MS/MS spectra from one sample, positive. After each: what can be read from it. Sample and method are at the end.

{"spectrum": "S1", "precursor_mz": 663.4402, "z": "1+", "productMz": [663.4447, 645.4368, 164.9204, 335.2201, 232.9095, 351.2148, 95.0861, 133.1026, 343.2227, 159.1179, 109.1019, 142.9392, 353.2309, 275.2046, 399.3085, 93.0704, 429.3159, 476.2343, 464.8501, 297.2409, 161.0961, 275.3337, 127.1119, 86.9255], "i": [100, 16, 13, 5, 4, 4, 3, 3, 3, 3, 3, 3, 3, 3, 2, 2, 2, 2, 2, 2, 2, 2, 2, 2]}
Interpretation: Small ions: 159.1179 C12H15+, 109.1019 C8H13+, 95.0861 C7H11+, 93.0704 C7H9+. No confident formula. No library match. Retention time: 9.7 min.

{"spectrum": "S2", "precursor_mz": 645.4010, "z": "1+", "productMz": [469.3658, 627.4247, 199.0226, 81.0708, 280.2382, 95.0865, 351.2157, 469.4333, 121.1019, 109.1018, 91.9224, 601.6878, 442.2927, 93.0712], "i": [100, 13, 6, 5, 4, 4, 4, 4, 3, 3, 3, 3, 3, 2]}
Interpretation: Tentative composition C35H58NaO9+. This scan alone may not settle the call. Retention time: 10.1 min.
Peak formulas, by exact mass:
  81.0708: C6H9+
  199.0226: C6H8NaO6+
  469.3658: C29H50NaO3+

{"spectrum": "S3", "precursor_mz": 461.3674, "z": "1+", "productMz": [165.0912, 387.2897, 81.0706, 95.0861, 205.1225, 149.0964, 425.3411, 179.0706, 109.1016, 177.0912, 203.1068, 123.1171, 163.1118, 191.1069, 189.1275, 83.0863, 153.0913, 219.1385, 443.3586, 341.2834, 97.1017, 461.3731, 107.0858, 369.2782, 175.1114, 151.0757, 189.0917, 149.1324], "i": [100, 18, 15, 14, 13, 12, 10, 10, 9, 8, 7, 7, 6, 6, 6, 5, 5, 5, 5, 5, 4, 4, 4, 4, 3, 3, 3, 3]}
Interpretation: Small ions: 123.1171 C9H15+, 109.1016 C8H13+, 95.0861 C7H11+, 83.0863 C6H11+, 81.0706 C6H9+. Candidate ion formulas, none certain: C26H53O4S+ (85% of fragment height). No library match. Retention time: 10.5 min.

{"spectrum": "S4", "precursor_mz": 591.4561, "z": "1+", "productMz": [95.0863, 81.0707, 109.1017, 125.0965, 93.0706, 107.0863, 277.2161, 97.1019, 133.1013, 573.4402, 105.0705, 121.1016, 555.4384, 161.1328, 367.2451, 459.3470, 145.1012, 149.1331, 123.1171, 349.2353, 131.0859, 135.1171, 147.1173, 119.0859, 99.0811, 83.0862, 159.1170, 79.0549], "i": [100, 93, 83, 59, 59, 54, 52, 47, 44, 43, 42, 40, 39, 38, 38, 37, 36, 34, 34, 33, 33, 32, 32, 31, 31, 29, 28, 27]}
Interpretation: Precursor loses 2 H2O to 555.4384. Small ions: 161.1328 C12H17+, 159.1170 C12H15+, 149.1331 C11H17+, 147.1173 C11H15+, 145.1012 C11H13+, 135.1171 C10H15+, 133.1013 C10H13+, 131.0859 C10H11+, 125.0965 C8H13O+, 123.1171 C9H15+, 121.1016 C9H13+, 119.0859 C9H11+, 109.1017 C8H13+, 107.0863 C8H11+, 105.0705 C8H9+, 99.0811 C6H11O+, 97.1019 C7H13+, 95.0863 C7H11+, 93.0706 C7H9+, 83.0862 C6H11+, 81.0707 C6H9+, 79.0549 C6H7+. No confident formula. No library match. Retention time: 10.6 min.

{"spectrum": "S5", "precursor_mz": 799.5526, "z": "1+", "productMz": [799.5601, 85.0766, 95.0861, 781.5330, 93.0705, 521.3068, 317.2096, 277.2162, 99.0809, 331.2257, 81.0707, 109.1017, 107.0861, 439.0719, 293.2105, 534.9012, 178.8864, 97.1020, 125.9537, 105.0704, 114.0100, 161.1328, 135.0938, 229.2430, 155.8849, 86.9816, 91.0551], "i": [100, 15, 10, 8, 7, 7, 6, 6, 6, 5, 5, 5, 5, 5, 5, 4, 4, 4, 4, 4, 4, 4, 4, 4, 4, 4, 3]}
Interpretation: Small ions: 161.1328 C12H17+, 109.1017 C8H13+, 107.0861 C8H11+, 105.0704 C8H9+, 99.0809 C6H11O+, 97.1020 C7H13+, 95.0861 C7H11+, 93.0705 C7H9+, 91.0551 C7H7+, 85.0766 C4H9N2+, 81.0707 C6H9+. No confident formula. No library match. Retention time: 10.7 min.

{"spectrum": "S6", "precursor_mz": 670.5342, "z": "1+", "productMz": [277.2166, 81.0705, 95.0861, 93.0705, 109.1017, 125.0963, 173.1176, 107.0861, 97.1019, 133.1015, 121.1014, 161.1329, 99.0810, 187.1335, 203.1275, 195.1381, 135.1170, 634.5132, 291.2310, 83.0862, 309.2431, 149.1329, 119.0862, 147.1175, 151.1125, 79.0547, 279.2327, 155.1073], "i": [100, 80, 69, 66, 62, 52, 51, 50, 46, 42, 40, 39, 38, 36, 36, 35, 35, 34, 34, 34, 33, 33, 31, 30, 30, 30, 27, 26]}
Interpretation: Tentative composition C39H73O8+. Retention time: 10.7 min.

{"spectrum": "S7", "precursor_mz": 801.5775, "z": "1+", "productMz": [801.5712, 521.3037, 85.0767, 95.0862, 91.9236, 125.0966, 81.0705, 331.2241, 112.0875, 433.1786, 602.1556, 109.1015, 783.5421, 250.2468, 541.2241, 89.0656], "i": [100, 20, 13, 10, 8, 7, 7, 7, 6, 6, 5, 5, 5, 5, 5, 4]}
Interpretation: Small ions: 125.0966 C8H13O+, 109.1015 C8H13+, 95.0862 C7H11+, 85.0767 C4H9N2+, 81.0705 C6H9+. No confident formula. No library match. Retention time: 10.8 min.

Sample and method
Source: Mus musculus
Instrument: Q Exactive
Extract: methanol-water (4:1)
Health: healthy
Method: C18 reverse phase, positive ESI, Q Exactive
Material: feces
Project: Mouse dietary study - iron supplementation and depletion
Keywords: Dietary study, iron, metals
MassIVE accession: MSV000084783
